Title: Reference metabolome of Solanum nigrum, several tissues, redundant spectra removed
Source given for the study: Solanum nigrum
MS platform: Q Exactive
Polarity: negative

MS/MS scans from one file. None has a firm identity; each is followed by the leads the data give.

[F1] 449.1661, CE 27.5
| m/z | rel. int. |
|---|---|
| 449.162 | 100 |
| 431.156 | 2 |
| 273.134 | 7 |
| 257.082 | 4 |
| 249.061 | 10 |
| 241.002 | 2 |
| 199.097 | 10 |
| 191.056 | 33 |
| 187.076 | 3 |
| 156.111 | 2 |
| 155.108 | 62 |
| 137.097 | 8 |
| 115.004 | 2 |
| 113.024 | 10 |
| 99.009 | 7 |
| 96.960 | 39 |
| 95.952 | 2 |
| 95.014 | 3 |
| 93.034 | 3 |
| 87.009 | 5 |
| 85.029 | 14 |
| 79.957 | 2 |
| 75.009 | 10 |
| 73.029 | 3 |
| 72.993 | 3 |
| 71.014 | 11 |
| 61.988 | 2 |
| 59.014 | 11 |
Neutral losses: C6H8O6 to 273.134. Fragments with one fitting formula: 155.108 C9H15O2-, 137.097 C9H13O-, 113.024 C5H5O3-, 99.009 C4H3O3-, 95.014 C5H3O2-, 93.034 C6H5O-, 87.009 C3H3O3-, 85.029 C4H5O2-, 75.009 C2H3O3-, 73.029 C3H5O2-, 71.014 C3H3O2-, 59.014 C2H3O2-.

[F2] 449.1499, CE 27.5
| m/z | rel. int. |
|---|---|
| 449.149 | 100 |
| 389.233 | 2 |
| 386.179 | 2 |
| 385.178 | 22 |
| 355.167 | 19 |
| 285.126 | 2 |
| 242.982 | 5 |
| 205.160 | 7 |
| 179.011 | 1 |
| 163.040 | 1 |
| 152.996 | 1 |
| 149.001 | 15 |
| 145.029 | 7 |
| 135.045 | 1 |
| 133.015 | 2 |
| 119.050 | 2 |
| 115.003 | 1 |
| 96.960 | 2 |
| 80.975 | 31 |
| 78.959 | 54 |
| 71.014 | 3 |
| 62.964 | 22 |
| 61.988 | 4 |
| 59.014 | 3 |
Likely formula C19H32O8P2 ([M-H]-, ion C19H31O8P2-).
Fragment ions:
- 449.149 C19H31O8P2- precursor
- 205.160 C14H21O-
- 149.001 C4H6O4P-
- 145.029 C9H5O2-
- 80.975 H2O3P-
- 78.959 O3P-
- 71.014 C3H3O2-
- 59.014 C2H3O2-

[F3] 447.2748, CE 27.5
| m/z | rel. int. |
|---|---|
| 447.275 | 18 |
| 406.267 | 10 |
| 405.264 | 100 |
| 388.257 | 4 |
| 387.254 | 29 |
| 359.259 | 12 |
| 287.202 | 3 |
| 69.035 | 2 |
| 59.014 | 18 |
Tentative composition C26H39O6-.
